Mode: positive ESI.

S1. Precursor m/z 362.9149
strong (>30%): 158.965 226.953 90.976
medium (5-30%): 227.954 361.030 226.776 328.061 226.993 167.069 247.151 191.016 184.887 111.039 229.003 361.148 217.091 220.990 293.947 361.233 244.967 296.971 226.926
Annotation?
Reads as inorganic or metal-containing ion. (p = 0.80). It comes off at 9.8 min.

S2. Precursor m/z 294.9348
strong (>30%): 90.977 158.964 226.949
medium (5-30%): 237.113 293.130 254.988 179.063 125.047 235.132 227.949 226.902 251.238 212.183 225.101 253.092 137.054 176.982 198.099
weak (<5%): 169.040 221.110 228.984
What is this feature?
Reads as inorganic or metal-containing ion. (p = 0.80). It comes off at 9.6 min.

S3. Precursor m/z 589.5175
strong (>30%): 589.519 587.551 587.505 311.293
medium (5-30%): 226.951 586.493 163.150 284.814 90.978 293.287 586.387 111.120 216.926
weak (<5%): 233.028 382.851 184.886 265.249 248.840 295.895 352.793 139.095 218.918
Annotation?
Ion formula probably C36H70NaO4+. This scan alone may not settle the call. It comes off at 9.4 min.

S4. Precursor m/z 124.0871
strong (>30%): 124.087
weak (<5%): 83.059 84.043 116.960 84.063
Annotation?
Composition C6H10N3+; not identified further. It comes off at 9.3 min.

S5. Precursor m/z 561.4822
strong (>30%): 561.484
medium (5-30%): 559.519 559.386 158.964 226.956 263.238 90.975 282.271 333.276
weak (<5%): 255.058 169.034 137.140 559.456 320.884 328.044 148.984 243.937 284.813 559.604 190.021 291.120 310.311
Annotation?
Composition C34H66NaO4+; not identified further. This ion alone may not settle the call. It comes off at 9.3 min.

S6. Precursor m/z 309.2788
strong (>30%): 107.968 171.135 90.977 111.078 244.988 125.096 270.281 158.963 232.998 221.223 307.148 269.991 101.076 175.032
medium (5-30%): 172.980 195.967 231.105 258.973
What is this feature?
Ion formula probably C20H37O2+. This scan alone may not settle the call. It comes off at 9.8 min.

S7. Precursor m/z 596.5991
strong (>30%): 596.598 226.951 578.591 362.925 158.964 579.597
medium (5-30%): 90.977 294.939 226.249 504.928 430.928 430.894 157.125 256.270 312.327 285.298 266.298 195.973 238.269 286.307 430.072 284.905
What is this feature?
Ion formula probably C38H78NO3+. Some main peaks are unassigned, so the spectrum may be mixed. It comes off at 9.7 min.

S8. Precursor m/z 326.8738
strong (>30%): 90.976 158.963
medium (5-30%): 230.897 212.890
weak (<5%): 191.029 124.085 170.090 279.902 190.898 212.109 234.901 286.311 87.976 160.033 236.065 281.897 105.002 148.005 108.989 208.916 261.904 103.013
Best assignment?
Reads as inorganic or metal-containing ion. (p = 0.80). It comes off at 9.5 min.

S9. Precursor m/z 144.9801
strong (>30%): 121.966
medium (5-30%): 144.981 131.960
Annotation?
Reads as inorganic or metal-containing ion. (p = 0.80). It comes off at 9.5 min.

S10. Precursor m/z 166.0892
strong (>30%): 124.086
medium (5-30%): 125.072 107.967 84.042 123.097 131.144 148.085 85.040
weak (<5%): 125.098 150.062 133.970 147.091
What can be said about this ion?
No annotation. It comes off at 8.9 min.

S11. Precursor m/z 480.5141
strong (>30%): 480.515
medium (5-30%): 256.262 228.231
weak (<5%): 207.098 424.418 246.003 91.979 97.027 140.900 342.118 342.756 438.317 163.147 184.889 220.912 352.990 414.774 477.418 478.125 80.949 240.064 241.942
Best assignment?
Ion formula probably C32H66NO+. It comes off at 8.9 min.

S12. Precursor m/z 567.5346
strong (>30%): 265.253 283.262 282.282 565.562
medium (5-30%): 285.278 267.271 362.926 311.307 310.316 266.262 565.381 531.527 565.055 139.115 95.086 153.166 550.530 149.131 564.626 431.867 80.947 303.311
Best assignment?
Ion formula probably C36H71O4+. Some main peaks are unassigned, so the spectrum may be mixed. It comes off at 9.4 min.

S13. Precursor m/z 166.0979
strong (>30%): 166.097 [C8H12N3O+ precursor] 124.087 [C6H10N3+ (loss of C2H2O)]
medium (5-30%): 125.082 148.088 84.045 [C4H6NO+ (loss of C4H6N2)] 138.097
weak (<5%): 107.083 107.063 149.084 121.072 150.067 [C7H8N3O+ (loss of CH4)] 139.083 142.966
Best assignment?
Ion C8H12N3O+, likely [M+H]+ of C8H11N3O; structure open. This scan alone may not settle the call. (p = 0.76). It comes off at 9.0 min.

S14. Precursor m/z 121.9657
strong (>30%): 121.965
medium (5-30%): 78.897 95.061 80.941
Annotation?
Reads as inorganic or metal-containing ion. This scan alone may not settle the call. (p = 0.61). It comes off at 9.8 min.

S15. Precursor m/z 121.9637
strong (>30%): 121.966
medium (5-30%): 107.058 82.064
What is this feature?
Reads as inorganic or metal-containing ion. This scan alone may not settle the call. (p = 0.55). It comes off at 9.5 min.

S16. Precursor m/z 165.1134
strong (>30%): 124.087 [C6H10N3+ (loss of C2H3N)]
medium (5-30%): 165.110 124.056 123.073 148.087 [C8H10N3+ (loss of NH3)] 84.045 134.096
weak (<5%): 119.973 80.947 125.066 125.089
Which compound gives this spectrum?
Ion formula probably C8H13N4+. This scan alone may not settle the call. (p = 0.64). It comes off at 9.6 min.

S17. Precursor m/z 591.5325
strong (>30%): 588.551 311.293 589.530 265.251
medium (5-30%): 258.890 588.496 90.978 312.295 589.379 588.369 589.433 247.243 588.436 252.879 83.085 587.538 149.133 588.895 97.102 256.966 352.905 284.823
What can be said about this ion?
Composition C38H71O4+; not identified further. This scan alone may not settle the call. Some main peaks are unassigned, so the spectrum may be mixed. It comes off at 9.5 min.

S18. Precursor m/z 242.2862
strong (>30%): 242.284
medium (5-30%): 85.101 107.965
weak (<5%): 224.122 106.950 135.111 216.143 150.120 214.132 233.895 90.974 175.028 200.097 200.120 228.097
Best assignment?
Ion formula probably C16H36N+. This scan alone may not settle the call. It comes off at 9.6 min.

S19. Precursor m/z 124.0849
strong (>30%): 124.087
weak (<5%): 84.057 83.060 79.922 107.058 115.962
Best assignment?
Precursor loses NH3 to 107.058. Fragments with one fitting formula: 83.060 C4H7N2+. It comes off at 8.8 min.

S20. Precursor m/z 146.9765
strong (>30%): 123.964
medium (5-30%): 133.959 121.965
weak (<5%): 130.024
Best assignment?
Reads as inorganic or metal-containing ion. (p = 0.80). It comes off at 9.5 min.

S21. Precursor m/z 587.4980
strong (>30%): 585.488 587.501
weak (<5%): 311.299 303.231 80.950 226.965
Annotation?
Ion formula probably C36H68NaO4+. This scan alone may not settle the call. It comes off at 9.4 min.

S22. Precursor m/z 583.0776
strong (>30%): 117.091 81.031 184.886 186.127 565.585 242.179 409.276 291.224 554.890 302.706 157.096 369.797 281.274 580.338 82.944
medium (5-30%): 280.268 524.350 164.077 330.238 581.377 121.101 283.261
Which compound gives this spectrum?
Fragments with one fitting formula: 121.101 C9H13+. It comes off at 8.8 min.

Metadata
Acquired on: impact
Sample: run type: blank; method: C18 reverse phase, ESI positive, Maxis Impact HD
Data set: Malawi Legume Study
